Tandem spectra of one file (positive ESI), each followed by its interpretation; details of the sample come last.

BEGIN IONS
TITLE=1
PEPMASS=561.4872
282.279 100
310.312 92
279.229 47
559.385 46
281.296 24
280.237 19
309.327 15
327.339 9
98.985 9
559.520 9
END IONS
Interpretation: Best ion formula, uncertain: C36H65O4+. A better scan would help confirm this. Some main peaks are unassigned, so the spectrum may be mixed. tR 9.0 min.

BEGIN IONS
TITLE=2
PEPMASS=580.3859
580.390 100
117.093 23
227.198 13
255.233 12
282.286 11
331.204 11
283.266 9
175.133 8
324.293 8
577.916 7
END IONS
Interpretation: No confident formula. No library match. tR 9.0 min.

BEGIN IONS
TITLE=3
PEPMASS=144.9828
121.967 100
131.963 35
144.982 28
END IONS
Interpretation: Likely inorganic or metal-containing ion. tR 9.1 min.

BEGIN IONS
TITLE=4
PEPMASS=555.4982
283.264 100 C18H35O2+
255.233 67 C16H31O2+
265.254 56 C18H33O+
237.222 51 C16H29O+
284.267 27
519.467 18
247.241 16 C18H31+
185.154 13 C11H21O2+
520.492 12
83.085 12 C6H11+
END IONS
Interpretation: Tentatively 11-(11-hydroxyhexadecanoyloxy)octadecanoic acid, CCCCCCCC(CCCCCCCCCC(=O)O)OC(=O)CCCCCCCCCC(O)CCCCC or a related isomer (C34H66O5, [M+H]+). tR 9.1 min.

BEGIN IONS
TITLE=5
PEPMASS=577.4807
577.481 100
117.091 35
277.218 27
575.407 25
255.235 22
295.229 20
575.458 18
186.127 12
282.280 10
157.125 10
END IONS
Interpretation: Ion formula C34H66NaO5+; adduct and structure open. Another ion of the same compound would help confirm this. tR 9.1 min.

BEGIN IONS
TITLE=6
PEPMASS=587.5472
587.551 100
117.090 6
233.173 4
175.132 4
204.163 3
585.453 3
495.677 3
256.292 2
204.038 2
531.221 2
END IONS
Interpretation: Ion formula C36H72N2NaO2+; adduct and structure open. Another ion of the same compound would help confirm this. tR 9.1 min.

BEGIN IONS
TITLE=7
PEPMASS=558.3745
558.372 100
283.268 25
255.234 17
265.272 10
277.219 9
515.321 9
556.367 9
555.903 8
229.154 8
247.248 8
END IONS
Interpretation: No confident formula. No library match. tR 9.1 min.

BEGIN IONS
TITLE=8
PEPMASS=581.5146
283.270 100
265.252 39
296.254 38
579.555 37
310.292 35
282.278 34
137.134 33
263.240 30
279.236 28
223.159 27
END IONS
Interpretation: Best ion formula, uncertain: C36H69O5+. A better scan would help confirm this. tR 9.2 min.

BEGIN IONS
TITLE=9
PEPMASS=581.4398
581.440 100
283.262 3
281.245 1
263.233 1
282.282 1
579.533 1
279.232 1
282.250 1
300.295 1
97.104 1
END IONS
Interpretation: Best ion formula, uncertain: C32H62NaO7+. A better scan would help confirm this. tR 9.2 min.

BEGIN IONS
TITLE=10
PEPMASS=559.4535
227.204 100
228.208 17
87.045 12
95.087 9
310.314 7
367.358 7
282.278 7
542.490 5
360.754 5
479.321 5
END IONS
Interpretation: Ion formula C32H63O7+; adduct and structure open. A better scan would help confirm this. Some main peaks are unassigned, so the spectrum may be mixed. tR 9.2 min.

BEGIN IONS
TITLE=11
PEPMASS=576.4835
227.200 100 C14H27O2+
576.482 14 precursor
228.208 8
310.311 6 C20H40NO+
573.364 6
573.454 5
END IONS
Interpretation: Best ion formula, uncertain: C32H66NO7+. tR 9.2 min.

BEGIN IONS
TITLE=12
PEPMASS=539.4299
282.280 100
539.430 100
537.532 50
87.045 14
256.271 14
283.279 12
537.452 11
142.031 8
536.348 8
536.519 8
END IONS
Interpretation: Best ion formula, uncertain: C30H60NaO6+. Another ion of the same compound would help confirm this. Some main peaks are unassigned, so the spectrum may be mixed. tR 9.2 min.

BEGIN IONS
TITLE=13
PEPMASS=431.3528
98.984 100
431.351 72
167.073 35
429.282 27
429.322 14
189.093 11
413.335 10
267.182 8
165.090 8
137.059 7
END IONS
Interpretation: Best ion formula, uncertain: C28H47O3+. A better scan would help confirm this. Some main peaks are unassigned, so the spectrum may be mixed. tR 9.2 min.

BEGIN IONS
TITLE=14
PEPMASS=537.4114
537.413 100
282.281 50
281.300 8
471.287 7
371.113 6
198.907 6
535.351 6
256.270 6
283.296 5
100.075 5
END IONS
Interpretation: Best ion formula, uncertain: C30H58NaO6+. Another ion of the same compound would help confirm this. tR 9.3 min.

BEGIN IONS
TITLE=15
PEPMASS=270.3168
270.316 100 precursor
85.101 11 C6H13+
223.091 3
104.056 3
226.244 3
END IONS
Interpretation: Best ion formula, uncertain: C18H40N+. Class: Organonitrogen compounds. tR 9.3 min.

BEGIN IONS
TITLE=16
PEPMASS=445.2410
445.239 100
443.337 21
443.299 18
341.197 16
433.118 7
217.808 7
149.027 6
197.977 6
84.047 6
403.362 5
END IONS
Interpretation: No confident formula. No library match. tR 9.3 min.

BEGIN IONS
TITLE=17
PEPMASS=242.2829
242.284 100 precursor
85.101 11 C6H13+
213.094 2
147.119 2
123.121 1
END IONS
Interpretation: Best ion formula, uncertain: C16H36N+. tR 9.3 min.

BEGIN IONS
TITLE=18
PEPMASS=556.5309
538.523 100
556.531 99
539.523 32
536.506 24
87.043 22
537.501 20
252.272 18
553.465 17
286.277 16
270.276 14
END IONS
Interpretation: Ion formula C34H70NO4+; adduct and structure open. tR 9.4 min.

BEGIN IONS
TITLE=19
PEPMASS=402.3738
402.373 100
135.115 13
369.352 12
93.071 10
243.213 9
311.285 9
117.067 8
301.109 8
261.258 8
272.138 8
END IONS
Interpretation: Best ion formula, uncertain: C27H48NO+. A better scan would help confirm this. tR 9.4 min.

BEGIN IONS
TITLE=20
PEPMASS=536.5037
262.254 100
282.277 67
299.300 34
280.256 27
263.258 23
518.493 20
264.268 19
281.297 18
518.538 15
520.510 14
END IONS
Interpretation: Likely formula C34H65NO3 ([M+H]+, ion C34H66NO3+). tR 9.4 min.

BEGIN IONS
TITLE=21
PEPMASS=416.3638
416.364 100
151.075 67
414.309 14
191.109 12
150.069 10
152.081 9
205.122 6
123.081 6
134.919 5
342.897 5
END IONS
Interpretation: Small ions: 123.081 C8H11O+. Tentative formulas, best first: C26H46N3O+, score 0.20. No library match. tR 9.4 min.

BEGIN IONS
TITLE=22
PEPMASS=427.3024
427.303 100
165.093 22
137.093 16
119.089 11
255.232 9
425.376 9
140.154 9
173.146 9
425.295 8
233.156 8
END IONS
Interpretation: Best ion formula, uncertain: C22H44NaO6+. A better scan would help confirm this. tR 9.5 min.

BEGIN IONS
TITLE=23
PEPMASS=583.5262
283.262 100 C18H35O2+
265.254 42 C18H33O+
247.244 32 C18H31+
284.273 27
299.259 23 C18H35O3+
581.448 15
302.214 13
313.200 13
266.256 12
581.280 12
END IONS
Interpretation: Likely formula C36H70O5 ([M+H]+, ion C36H71O5+). A better scan would help confirm this. tR 9.5 min.
Candidates for C36H70O5 [M+H]+, with the chance of each: 12-(7-hydroxyoctadecanoyloxy)octadecanoic acid, CCCCCCCCCCCC(O)CCCCCC(=O)OC(CCCCCC)CCCCCCCCCCC(=O)O (24%); 12-(12-hydroxyoctadecanoyloxy)octadecanoic acid, CCCCCCC(O)CCCCCCCCCCC(=O)OC(CCCCCC)CCCCCCCCCCC(=O)O (17%); something else (59%)

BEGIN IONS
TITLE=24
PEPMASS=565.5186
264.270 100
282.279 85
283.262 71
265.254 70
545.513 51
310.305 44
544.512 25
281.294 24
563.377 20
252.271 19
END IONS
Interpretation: Best ion formula, uncertain: C36H69O4+. Some main peaks are unassigned, so the spectrum may be mixed. tR 9.5 min.

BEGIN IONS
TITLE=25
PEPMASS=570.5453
570.545 100 precursor
552.537 54 C35H70NO3+ (loss of H2O)
284.292 32
534.524 16 C35H68NO2+ (loss of 2 H2O)
553.531 13
302.307 10 C18H40NO2+
298.314 9
568.411 9
266.287 8
535.530 7
END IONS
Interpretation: Likely formula C35H71NO4 ([M+H]+, ion C35H72NO4+). tR 9.7 min.

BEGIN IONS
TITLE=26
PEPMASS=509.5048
254.248 100 C16H32NO+
509.504 94 precursor
282.278 72
271.272 33
253.263 24 C16H33N2+
256.264 11 C16H34NO+
238.218 10 C15H28NO+
310.314 10
226.217 8 C14H28NO+
507.346 8
END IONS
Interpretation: Best ion formula, uncertain: C32H65N2O2+. A better scan would help confirm this. tR 9.7 min.
Candidates for C32H64N2O2 [M+H]+, with the chance of each: N-[2-(tetradecanoylamino)ethyl]hexadecanamide, CCCCCCCCCCCCCCCC(=O)NCCNC(=O)CCCCCCCCCCCCC (9%); N-[4-(tetradecanoylamino)butyl]tetradecanamide, CCCCCCCCCCCCCC(=O)NCCCCNC(=O)CCCCCCCCCCCCC (3%); something else (88%)

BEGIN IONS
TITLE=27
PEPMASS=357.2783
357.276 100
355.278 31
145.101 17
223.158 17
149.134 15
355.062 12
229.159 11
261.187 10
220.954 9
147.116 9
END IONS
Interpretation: Small ions: 145.101 C11H13+. No confident formula. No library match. tR 9.7 min.

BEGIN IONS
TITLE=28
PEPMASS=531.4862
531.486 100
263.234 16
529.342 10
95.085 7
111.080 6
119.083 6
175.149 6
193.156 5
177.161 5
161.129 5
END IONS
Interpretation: Ion formula C32H64N2NaO2+; adduct and structure open. Another ion of the same compound would help confirm this. tR 9.7 min.

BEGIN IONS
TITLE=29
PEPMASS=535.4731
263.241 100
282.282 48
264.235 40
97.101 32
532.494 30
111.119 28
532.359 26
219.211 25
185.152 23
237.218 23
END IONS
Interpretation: Best ion formula, uncertain: C34H63O4+. Some main peaks are unassigned, so the spectrum may be mixed. tR 9.7 min.

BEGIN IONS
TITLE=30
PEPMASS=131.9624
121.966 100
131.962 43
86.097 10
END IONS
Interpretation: Likely inorganic or metal-containing ion. tR 9.8 min.

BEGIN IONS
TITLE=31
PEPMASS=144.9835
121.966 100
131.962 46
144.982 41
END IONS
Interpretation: Likely inorganic or metal-containing ion. tR 9.8 min.

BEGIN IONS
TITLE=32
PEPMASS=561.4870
279.231 100 C18H31O2+
559.374 41
559.514 17
280.233 13
261.220 12 C18H29O+
515.323 10
137.133 7 C10H17+
263.232 7
124.089 7
109.103 6
END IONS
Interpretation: Best ion formula, uncertain: C36H65O4+. tR 9.8 min.

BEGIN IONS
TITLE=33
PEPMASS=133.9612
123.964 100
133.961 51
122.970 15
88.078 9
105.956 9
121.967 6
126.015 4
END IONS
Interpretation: Likely inorganic or metal-containing ion. A better scan would help confirm this. tR 9.8 min.

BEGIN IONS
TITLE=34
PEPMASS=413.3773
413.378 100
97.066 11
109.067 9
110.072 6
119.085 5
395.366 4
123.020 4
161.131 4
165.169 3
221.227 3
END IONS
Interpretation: Ion formula C29H49O+; adduct and structure open. tR 9.9 min.

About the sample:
Source: Homo sapiens
Acquired on: maXis
Preparation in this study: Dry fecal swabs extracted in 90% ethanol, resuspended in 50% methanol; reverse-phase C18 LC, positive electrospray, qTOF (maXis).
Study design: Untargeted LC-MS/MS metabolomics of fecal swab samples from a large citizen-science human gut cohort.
Clinical group: unhealthy (not otherwise specified)
Extract: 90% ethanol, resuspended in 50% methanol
Material: feces
Title: AmericanGut3K dataset
